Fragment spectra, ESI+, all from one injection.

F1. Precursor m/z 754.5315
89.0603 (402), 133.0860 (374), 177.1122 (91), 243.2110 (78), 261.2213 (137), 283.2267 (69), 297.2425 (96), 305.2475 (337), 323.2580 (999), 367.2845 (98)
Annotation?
Likely formula C38H72O13 ([M+NH4]+, ion C38H76NO13+). RT = 47.4 min.
Fragment ions: 367.2845 C22H39O4+; 323.2580 C20H35O3+; 305.2475 C20H33O2+; 297.2425 C18H33O3+; 283.2267 C17H31O3+; 261.2213 C18H29O+; 243.2110 C18H27+; 177.1122 C8H17O4+; 133.0860 C6H13O3+; 89.0603 C4H9O2+

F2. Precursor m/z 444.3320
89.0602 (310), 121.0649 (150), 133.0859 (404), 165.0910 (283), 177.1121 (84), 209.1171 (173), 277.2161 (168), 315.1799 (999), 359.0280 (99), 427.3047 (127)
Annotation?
Composition C24H46NO6+; not identified further. RT = 47.6 min.
Fragment ions: 209.1171 C12H17O3+; 165.0910 C10H13O2+; 121.0649 C8H9O+

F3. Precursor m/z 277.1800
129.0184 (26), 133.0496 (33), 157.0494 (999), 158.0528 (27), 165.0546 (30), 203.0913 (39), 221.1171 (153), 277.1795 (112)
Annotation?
Ion formula probably C17H25O3+. The call may need more than this one scan. Much of the strong signal is not assigned to this ion. RT = 46.6 min

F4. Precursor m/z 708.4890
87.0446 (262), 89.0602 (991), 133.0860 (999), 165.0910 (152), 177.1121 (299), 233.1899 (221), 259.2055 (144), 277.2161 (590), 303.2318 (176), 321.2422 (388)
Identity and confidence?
Tentatively Octoxynol-11, CC(C)(C)CC(C)(C)c1ccc(OCCOCCOCCOCCOCCOCCOCCOCCOCCOCCOCCO)cc1 (C36H66O12, [M+NH4]+). RT = 46.4 min.
Fragment ions: 321.2422 C20H33O3+; 303.2318 C20H31O2+; 277.2161 C18H29O2+; 259.2055 C18H27O+; 233.1899 C16H25O+; 177.1121 C8H17O4+; 165.0910 C10H13O2+; 133.0860 C6H13O3+; 89.0602 C4H9O2+; 87.0446 C4H7O2+
Possible structures for C36H66O12 [M+NH4]+ (probability): Octoxynol-11, CC(C)(C)CC(C)(C)c1ccc(OCCOCCOCCOCCOCCOCCOCCOCCOCCOCCOCCO)cc1 0.56; CCCCCCCCc1ccc(OCCOCCOCCOCCOCCOCCOCCOCCOCCOCCOCCO)cc1 0.08; something else 0.36

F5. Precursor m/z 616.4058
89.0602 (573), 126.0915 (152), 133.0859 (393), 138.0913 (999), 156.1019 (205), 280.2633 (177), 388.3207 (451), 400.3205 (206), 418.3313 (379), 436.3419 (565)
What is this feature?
Ion formula probably C32H58NO10+. This scan alone may not settle the call. RT = 47.1 min.
Fragment ions: 436.3419 C26H46NO4+; 418.3313 C26H44NO3+; 388.3207 C25H42NO2+; 280.2633 C18H34NO+; 156.1019 C8H14NO2+; 138.0913 C8H12NO+; 133.0859 C6H13O3+; 126.0915 C7H12NO+; 89.0602 C4H9O2+

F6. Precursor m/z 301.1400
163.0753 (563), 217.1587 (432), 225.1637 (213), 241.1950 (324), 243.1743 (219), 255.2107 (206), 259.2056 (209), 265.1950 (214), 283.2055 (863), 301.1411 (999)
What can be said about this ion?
Ion formula probably C16H22NaO4+. The call may need more than this one scan. RT = 47.1 min.
Fragment ions: 301.1411 precursor; 217.1587 C15H21O+; 163.0753 C10H11O2+
Possible structures for C16H22O4 [M+Na]+ (probability): Dibutyl terephthalate, CCCCOC(=O)c1ccc(C(=O)OCCCC)cc1 0.19; Dibutyl phthalate, CCCCOC(=O)c1ccccc1C(=O)OCCCC 0.17; dibutyl benzene-1,3-dicarboxylate, CCCCOC(=O)c1cccc(C(=O)OCCCC)c1 0.03; something else 0.61

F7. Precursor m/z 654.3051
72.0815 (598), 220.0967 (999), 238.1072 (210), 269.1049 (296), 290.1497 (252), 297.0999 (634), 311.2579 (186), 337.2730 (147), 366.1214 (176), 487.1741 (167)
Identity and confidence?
Ion formula probably C34H45ClN5O6+. RT = 46.9 min.
Fragment ions: 487.1741 C24H28ClN4O5+; 290.1497 C15H20N3O3+; 72.0815 C4H10N+

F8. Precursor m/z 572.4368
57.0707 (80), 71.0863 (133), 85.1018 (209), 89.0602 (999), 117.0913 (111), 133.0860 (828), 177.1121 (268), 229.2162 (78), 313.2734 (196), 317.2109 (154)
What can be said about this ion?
Tentatively CCCCCCCCCCOCCOCCOCCOCCOCCOCCOCCOCCOCCO or a related isomer (C28H58O10, [M+NH4]+). Likely class: Organooxygen compounds. RT = 46.8 min.
Fragment ions: 313.2734 C19H37O3+; 229.2162 C14H29O2+; 177.1121 C8H17O4+; 133.0860 C6H13O3+; 117.0913 C6H13O2+; 89.0602 C4H9O2+; 85.1018 C6H13+; 71.0863 C5H11+; 57.0707 C4H9+
Possible structures for C28H58O10 [M+NH4]+ (probability): CCCCCCCCCCOCCOCCOCCOCCOCCOCCOCCOCCOCCO 0.52; CC(C)CCCCCCCOCCOCCOCCOCCOCCOCCOCCOCCOCCO 0.04; something else 0.44

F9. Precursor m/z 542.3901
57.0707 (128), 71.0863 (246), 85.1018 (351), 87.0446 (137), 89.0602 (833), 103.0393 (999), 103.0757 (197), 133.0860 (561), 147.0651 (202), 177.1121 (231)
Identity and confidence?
Tentatively CCCCCCCCCCOCCOCCOCCOCCOCCOCCOCCOCC(=O)O or a related isomer (C26H52O10, [M+NH4]+). Likely class: Carboxylic acids and derivatives. RT = 46.9 min.
Fragment ions: 177.1121 C8H17O4+; 147.0651 C6H11O4+; 133.0860 C6H13O3+; 103.0757 C5H11O2+; 103.0393 C4H7O3+; 89.0602 C4H9O2+; 87.0446 C4H7O2+; 85.1018 C6H13+; 71.0863 C5H11+; 57.0707 C4H9+
Possible structures for C26H52O10 [M+NH4]+ (probability): CCCCCCCCCCOCCOCCOCCOCCOCCOCCOCCOCC(=O)O 0.68; something else 0.32

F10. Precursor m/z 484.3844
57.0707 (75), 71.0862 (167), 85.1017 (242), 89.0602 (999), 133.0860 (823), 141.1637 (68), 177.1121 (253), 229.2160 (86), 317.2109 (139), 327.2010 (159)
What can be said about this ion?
Tentatively CCCCCCCCCCOCCOCCOCCOCCOCCOCCOCCO or a related isomer (C24H50O8, [M+NH4]+). Likely class: Organooxygen compounds. RT = 46.4 min.
Fragment ions: 229.2160 C14H29O2+; 177.1121 C8H17O4+; 141.1637 C10H21+; 133.0860 C6H13O3+; 89.0602 C4H9O2+; 85.1017 C6H13+; 71.0862 C5H11+; 57.0707 C4H9+
Possible structures for C24H50O8 [M+NH4]+ (probability): CCCCCCCCCCOCCOCCOCCOCCOCCOCCOCCO 0.67; something else 0.33

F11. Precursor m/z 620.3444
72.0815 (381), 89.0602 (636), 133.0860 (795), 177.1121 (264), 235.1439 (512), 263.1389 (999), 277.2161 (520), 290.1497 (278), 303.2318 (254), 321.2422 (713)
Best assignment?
Likely formula C34H45N5O6 ([M+H]+, ion C34H46N5O6+). This scan alone may not settle the call. RT = 46.7 min.
Fragment ions: 290.1497 C15H20N3O3+; 277.2161 C18H29O2+; 263.1389 C14H19N2O3+; 235.1439 C13H19N2O2+; 72.0815 C4H10N+

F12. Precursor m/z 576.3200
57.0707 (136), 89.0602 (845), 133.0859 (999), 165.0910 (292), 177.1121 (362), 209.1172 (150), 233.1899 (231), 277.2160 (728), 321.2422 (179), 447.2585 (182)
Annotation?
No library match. Tentative formulas, best first: C28H50NO9S+ (89% of fragment height). Low-mass fragments fit 133.0859 C6H13O3+, 89.0602 C4H9O2+. Often a marker: 133.0859 (polyethylene glycol unit), 89.0602 (polyethylene glycol unit); isomers are possible. RT = 47.3 min

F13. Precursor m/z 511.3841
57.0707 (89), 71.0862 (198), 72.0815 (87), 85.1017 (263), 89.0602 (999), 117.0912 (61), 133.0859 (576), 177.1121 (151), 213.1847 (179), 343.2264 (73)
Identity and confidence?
Tentatively CCCCCCCCCCOCCOCCOCCOCCOCCOCCOCCOCCO or a related isomer (C26H54O9, [M+H]+). Likely class: Organooxygen compounds. RT = 46.4 min.
Fragment ions: 213.1847 C13H25O2+; 177.1121 C8H17O4+; 133.0859 C6H13O3+; 117.0912 C6H13O2+; 89.0602 C4H9O2+; 85.1017 C6H13+; 71.0862 C5H11+; 57.0707 C4H9+
Possible structures for C26H54O9 [M+H]+ (probability): CCCCCCCCCCOCCOCCOCCOCCOCCOCCOCCOCCO 0.26; something else 0.74

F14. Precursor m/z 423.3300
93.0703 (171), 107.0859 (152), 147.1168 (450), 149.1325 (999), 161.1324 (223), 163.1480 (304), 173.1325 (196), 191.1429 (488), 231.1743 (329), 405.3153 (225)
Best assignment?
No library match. No formula scored well. Low-mass fragments fit 173.1325 C13H17+, 163.1480 C12H19+, 161.1324 C12H17+, 149.1325 C11H17+, 147.1168 C11H15+, 107.0859 C8H11+, 93.0703 C7H9+. RT = 46.6 min

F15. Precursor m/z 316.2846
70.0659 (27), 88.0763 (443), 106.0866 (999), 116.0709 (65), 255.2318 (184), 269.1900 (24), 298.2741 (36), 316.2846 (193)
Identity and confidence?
[M+H]+ of C18H37NO3; probably N,N-bis(2-hydroxyethyl)tetradecanamide, CCCCCCCCCCCCCC(=O)N(CCO)CCO or a near isomer. Likely class: Fatty Acyls. RT = 47.3 min.
Fragment ions: 316.2846 precursor; 255.2318 C16H31O2+; 116.0709 C5H10NO2+; 106.0866 C4H12NO2+; 88.0763 C4H10NO+
Possible structures for C18H37NO3 [M+H]+ (probability): N,N-bis(2-hydroxyethyl)tetradecanamide, CCCCCCCCCCCCCC(=O)N(CCO)CCO 0.73; something else 0.27

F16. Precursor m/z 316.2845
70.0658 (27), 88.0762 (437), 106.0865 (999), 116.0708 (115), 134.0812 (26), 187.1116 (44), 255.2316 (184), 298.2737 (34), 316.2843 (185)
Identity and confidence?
[M+H]+ of C18H37NO3; probably N,N-bis(2-hydroxyethyl)tetradecanamide, CCCCCCCCCCCCCC(=O)N(CCO)CCO or a near isomer. Likely class: Fatty Acyls. RT = 46.8 min.
Fragment ions: 316.2843 precursor; 255.2316 C16H31O2+; 116.0708 C5H10NO2+; 106.0865 C4H12NO2+; 88.0762 C4H10NO+
Possible structures for C18H37NO3 [M+H]+ (probability): N,N-bis(2-hydroxyethyl)tetradecanamide, CCCCCCCCCCCCCC(=O)N(CCO)CCO 0.72; something else 0.28

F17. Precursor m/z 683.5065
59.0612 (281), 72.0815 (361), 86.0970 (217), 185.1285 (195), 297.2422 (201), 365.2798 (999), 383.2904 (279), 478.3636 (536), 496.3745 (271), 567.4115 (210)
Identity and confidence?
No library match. No formula scored well. Low-mass fragments fit 86.0970 C5H12N+, 72.0815 C4H10N+. Often a marker: 86.0970 (leucine or isoleucine immonium); isomers are possible. RT = 47.5 min

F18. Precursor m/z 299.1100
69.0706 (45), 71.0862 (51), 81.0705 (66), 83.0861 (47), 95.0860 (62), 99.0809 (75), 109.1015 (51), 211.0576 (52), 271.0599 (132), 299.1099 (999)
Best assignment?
Ion formula probably C12H20NaO7+. This ion alone may not settle the call. RT = 47.1 min.
Fragment ions: 299.1099 precursor; 211.0576 C8H12NaO5+; 109.1015 C8H13+; 99.0809 C6H11O+; 95.0860 C7H11+; 83.0861 C6H11+; 81.0705 C6H9+; 71.0862 C5H11+; 69.0706 C5H9+

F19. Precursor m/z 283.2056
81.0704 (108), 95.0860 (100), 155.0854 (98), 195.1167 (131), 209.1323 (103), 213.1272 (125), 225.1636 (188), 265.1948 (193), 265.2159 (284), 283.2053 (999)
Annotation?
Composition C20H27O+; not identified further. RT = 47.1 min.
Fragment ions: 283.2053 precursor; 225.1636 C17H21+; 213.1272 C15H17O+; 209.1323 C16H17+; 195.1167 C15H15+; 155.0854 C12H11+; 95.0860 C7H11+; 81.0704 C6H9+

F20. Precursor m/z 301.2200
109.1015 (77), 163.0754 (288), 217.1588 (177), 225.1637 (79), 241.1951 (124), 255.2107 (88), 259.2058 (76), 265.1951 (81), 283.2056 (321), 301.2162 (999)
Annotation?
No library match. No formula scored well. Low-mass fragments fit 109.1015 C8H13+. RT = 47.2 min

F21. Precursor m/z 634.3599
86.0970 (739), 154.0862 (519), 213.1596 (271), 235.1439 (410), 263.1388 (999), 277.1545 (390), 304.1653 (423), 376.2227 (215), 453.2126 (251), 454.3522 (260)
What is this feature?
Likely formula C35H47N5O6 ([M+H]+, ion C35H48N5O6+). Likely class: Carboxylic acids and derivatives. This scan alone may not settle the call. RT = 46.4 min.
Fragment ions: 277.1545 C15H21N2O3+; 235.1439 C13H19N2O2+; 213.1596 C11H21N2O2+; 154.0862 C8H12NO2+; 86.0970 C5H12N+

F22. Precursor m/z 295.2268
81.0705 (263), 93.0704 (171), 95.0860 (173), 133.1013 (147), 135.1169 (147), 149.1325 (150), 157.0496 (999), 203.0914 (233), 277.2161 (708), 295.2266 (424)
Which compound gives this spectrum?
Composition C18H31O3+; not identified further. RT = 47.5 min.
Fragment ions: 295.2266 precursor; 277.2161 C18H29O2+; 149.1325 C11H17+; 135.1169 C10H15+; 133.1013 C10H13+; 95.0860 C7H11+; 93.0704 C7H9+; 81.0705 C6H9+

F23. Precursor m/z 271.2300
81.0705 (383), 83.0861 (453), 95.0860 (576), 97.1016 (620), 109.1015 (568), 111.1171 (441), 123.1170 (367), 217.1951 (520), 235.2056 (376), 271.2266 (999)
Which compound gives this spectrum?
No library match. No formula scored well. RT = 47.0 min

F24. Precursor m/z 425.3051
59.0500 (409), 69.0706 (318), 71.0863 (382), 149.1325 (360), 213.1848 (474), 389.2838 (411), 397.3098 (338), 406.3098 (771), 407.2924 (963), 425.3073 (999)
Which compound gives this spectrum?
Ion formula probably C28H41O3+. RT = 47.2 min.
Fragment ions: 425.3073 precursor; 397.3098 C27H41O2+; 389.2838 C28H37O+; 213.1848 C13H25O2+; 149.1325 C11H17+; 71.0863 C5H11+; 69.0706 C5H9+; 59.0500 C3H7O+

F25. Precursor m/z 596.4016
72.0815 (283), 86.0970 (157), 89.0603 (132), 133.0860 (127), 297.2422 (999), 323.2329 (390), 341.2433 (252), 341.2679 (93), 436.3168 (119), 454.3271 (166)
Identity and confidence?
Likely formula C30H53N5O7 ([M+H]+, ion C30H54N5O7+). RT = 46.8 min.
Fragment ions: 454.3271 C24H44N3O5+; 436.3168 C24H42N3O4+; 323.2329 C18H31N2O3+; 86.0970 C5H12N+; 72.0815 C4H10N+

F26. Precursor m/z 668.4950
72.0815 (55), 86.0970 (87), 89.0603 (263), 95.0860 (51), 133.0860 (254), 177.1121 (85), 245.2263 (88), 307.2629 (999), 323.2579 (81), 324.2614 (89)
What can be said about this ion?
Ion formula probably C34H70NO11+. RT = 47.4 min.
Fragment ions: 323.2579 C20H35O3+; 307.2629 C20H35O2+; 245.2263 C18H29+; 177.1121 C8H17O4+; 133.0860 C6H13O3+; 95.0860 C7H11+; 89.0603 C4H9O2+
Possible structures for C34H66O11 [M+NH4]+ (probability): CCCCCCC(O)CC=CCCCCCCCC(=O)OCCOCCOCCOCCOCCOCCOCCOCCO (in silico) 0.12; something else 0.88

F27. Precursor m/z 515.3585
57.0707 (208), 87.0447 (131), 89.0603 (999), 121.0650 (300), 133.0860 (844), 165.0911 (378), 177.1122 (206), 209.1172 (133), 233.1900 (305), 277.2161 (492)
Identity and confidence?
[M+H]+ of C28H50O8, probably CC(C)(C)CC(C)(C)c1ccc(OCCOCCOCCOCCOCCOCCOCCO)cc1. Likely class: Benzene and substituted derivatives. RT = 47.5 min.
Fragment ions: 277.2161 C18H29O2+; 233.1900 C16H25O+; 209.1172 C12H17O3+; 165.0911 C10H13O2+; 121.0650 C8H9O+; 87.0447 C4H7O2+; 57.0707 C4H9+
Possible structures for C28H50O8 [M+H]+ (probability): CC(C)(C)CC(C)(C)c1ccc(OCCOCCOCCOCCOCCOCCOCCO)cc1 0.70; something else 0.30

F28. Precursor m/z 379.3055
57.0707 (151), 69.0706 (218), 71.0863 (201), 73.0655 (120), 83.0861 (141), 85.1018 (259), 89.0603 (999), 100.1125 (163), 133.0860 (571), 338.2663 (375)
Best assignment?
Tentatively 2-[2-[2-[2-(2-decoxyethoxy)ethoxy]ethoxy]ethoxy]ethanol, CCCCCCCCCCOCCOCCOCCOCCOCCO or a related isomer (C20H42O6, [M+H]+). Likely class: Organooxygen compounds. RT = 47.0 min.
Fragment ions: 133.0860 C6H13O3+; 89.0603 C4H9O2+; 85.1018 C6H13+; 83.0861 C6H11+; 73.0655 C4H9O+; 71.0863 C5H11+; 69.0706 C5H9+; 57.0707 C4H9+
Possible structures for C20H42O6 [M+H]+ (probability): 2-[2-[2-[2-(2-decoxyethoxy)ethoxy]ethoxy]ethoxy]ethanol, CCCCCCCCCCOCCOCCOCCOCCOCCO 0.58; CCCCCCC(C)CCOCCOCCOCCOCCOCCO 0.03; something else 0.39

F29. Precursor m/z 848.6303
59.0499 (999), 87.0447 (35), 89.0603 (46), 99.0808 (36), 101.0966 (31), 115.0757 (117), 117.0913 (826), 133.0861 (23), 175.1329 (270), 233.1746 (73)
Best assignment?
[M+NH4]+ of C42H86O15, probably CC(O)COC(C)COC(C)COC(C)COC(C)COC(C)COC(C)COC(C)COC(C)COC(C)COC(C)COC(C)COC(C)COC(C)CO. Likely class: Organooxygen compounds. RT = 46.9 min.
Fragment ions: 233.1746 C12H25O4+; 175.1329 C9H19O3+; 117.0913 C6H13O2+; 115.0757 C6H11O2+; 89.0603 C4H9O2+; 59.0499 C3H7O+
Possible structures for C42H86O15 [M+NH4]+ (probability): CC(O)COC(C)COC(C)COC(C)COC(C)COC(C)COC(C)COC(C)COC(C)COC(C)COC(C)COC(C)COC(C)COC(C)CO 0.79; something else 0.21

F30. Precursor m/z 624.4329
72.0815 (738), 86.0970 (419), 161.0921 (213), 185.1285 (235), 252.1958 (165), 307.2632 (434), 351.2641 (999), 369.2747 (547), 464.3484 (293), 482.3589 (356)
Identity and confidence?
Tentatively emericellamide F, CCCCCCCCC(C)C1CC(=O)NCC(=O)NC(C(C)C)C(=O)NC(CC(C)C)C(=O)NC(C)C(=O)NC(C)C(=O)O1 or a related isomer (C32H57N5O7, [M+H]+). Likely class: Peptidomimetics. RT = 47.6 min.
Fragment ions: 482.3589 C26H48N3O5+; 464.3484 C26H46N3O4+; 307.2632 C20H35O2+; 252.1958 C15H26NO2+; 185.1285 C9H17N2O2+; 161.0921 C6H13N2O3+; 86.0970 C5H12N+; 72.0815 C4H10N+
Possible structures for C32H57N5O7 [M+H]+ (probability): emericellamide F, CCCCCCCCC(C)C1CC(=O)NCC(=O)NC(C(C)C)C(=O)NC(CC(C)C)C(=O)NC(C)C(=O)NC(C)C(=O)O1 0.24; emericellamide E, CCCCCCCCCC1OC(=O)C(C)NC(=O)C(C)NC(=O)C(CC(C)C)NC(=O)C(C(C)C)NC(=O)CNC(=O)C1C 0.11; something else 0.65

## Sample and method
Organism: Aspergillus nidulans
Mass spectrometer: Q Exactive
Preparation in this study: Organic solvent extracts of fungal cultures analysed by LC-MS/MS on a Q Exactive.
Extract: organic solvent extract
Genotype: wild type
Strain: FGSC A4
Study: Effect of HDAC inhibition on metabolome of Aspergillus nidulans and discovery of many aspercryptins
